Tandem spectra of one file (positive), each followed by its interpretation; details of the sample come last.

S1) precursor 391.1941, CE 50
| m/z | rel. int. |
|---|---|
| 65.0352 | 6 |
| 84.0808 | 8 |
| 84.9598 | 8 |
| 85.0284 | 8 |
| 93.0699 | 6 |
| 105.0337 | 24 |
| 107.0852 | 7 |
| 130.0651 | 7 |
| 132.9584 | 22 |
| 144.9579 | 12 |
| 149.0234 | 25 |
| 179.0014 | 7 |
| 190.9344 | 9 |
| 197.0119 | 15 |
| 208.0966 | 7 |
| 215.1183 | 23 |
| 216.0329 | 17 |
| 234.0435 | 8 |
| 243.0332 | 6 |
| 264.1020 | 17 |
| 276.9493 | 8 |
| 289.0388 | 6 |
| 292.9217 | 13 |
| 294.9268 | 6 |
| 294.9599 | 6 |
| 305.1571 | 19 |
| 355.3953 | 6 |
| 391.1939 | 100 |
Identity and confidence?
Small ions: 130.0651 C9H8N+, 93.0699 C7H9+, 85.0284 C4H5O2+, 84.0808 C5H10N+.

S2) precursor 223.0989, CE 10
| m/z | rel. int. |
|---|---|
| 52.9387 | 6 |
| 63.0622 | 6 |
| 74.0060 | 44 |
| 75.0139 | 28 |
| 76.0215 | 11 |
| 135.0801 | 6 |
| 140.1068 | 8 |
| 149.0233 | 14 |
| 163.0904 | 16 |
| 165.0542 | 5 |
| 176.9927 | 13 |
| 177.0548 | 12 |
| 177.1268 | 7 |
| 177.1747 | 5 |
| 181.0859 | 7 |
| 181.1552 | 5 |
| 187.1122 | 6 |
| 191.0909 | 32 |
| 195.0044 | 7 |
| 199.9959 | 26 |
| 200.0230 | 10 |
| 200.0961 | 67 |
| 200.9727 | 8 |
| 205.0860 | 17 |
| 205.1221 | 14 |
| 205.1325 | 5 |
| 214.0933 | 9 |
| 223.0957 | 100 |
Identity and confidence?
No annotation.

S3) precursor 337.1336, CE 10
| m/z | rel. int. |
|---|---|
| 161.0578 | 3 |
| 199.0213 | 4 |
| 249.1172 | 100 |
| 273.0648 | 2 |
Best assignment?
Ranked ion formulas (unconfirmed): C15H21N4O3S+, score 0.16.

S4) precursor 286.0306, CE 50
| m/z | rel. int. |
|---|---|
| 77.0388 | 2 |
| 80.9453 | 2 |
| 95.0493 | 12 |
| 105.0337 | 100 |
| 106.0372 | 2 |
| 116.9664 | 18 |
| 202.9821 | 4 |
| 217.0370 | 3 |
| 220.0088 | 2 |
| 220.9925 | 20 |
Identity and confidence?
Ranked ion formulas (unconfirmed): C9H8N3O8+, score 0.73. The first would be C9H7N3O8 as [M+H]+. Under C9H8N3O8+: peaks explained: 105.0337 C7H5O+, 95.0493 C6H7O+.

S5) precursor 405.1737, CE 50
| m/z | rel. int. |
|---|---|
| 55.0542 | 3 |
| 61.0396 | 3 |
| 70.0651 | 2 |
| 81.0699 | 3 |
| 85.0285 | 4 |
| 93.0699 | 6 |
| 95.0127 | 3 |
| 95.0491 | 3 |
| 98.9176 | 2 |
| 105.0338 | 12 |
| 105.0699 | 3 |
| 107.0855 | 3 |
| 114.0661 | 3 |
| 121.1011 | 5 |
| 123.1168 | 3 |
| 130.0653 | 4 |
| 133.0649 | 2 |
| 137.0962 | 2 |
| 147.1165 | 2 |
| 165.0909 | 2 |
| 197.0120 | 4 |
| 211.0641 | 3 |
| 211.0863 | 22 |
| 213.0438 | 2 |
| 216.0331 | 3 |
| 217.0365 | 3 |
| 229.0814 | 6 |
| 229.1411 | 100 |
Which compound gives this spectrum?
Losses from the precursor: C6H8O6 to 229.1411. Small ions: 93.0699 C7H9+.

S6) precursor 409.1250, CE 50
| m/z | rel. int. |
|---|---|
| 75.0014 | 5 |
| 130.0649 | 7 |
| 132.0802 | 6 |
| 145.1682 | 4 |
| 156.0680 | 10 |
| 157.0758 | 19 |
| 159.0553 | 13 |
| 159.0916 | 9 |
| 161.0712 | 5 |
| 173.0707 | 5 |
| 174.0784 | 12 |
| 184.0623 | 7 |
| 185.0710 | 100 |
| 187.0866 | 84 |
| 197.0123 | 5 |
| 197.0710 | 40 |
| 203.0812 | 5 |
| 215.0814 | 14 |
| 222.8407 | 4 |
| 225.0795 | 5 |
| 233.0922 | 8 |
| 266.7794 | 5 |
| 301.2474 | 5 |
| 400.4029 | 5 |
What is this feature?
Small ions: 159.0916 C10H11N2+, 159.0553 C9H7N2O+, 157.0758 C10H9N2+, 130.0649 C9H8N+.

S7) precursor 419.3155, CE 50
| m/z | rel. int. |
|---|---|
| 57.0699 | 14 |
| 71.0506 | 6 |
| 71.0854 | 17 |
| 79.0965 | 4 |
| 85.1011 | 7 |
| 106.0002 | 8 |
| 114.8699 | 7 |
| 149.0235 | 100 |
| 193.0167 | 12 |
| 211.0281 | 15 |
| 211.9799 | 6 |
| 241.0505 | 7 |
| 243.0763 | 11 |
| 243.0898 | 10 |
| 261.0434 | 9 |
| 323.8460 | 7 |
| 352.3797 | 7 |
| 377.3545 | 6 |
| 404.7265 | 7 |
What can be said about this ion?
C26H43O4+; most likely C26H42O4 as [M+H]+. No structure assigned. Likely class: Benzene and substituted derivatives. Estimated probability 0.86.
Fragment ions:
  m/z 149.0235 C8H5O3+
  m/z 85.1011 C6H13+
  m/z 71.0854 C5H11+
  m/z 57.0699 C4H9+
Ranked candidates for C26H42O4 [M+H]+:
  24% Diisononyl phthalate, CC(C)CCCCCCOC(=O)c1ccccc1C(=O)OCCCCCCC(C)C
  76% none of these

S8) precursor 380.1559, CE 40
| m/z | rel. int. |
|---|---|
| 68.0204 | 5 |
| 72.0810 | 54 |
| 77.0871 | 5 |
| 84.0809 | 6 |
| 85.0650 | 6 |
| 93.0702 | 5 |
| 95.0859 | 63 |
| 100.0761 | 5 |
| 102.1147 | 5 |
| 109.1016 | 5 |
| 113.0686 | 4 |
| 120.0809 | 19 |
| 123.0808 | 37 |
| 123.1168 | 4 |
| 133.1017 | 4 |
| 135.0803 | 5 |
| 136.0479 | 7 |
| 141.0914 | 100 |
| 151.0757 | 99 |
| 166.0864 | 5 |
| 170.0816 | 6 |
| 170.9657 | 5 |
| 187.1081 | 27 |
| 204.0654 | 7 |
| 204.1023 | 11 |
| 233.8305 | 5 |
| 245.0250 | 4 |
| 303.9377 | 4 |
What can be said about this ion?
Tentative composition C15H26NO10+. Estimated probability 0.82.
Fragment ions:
  m/z 204.1023 C12H14NO2+
  m/z 204.0654 C11H10NO3+
  m/z 170.0816 C8H12NO3+
  m/z 166.0864 C9H12NO2+
  m/z 151.0757 C9H11O2+
  m/z 141.0914 C8H13O2+
  m/z 135.0803 C9H11O+
  m/z 133.1017 C10H13+
  m/z 123.1168 C9H15+
  m/z 123.0808 C8H11O+
  m/z 109.1016 C8H13+
  m/z 95.0859 C7H11+
  m/z 93.0702 C7H9+
  m/z 85.0650 C5H9O+

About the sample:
Source given for the study: Homo sapiens
Title: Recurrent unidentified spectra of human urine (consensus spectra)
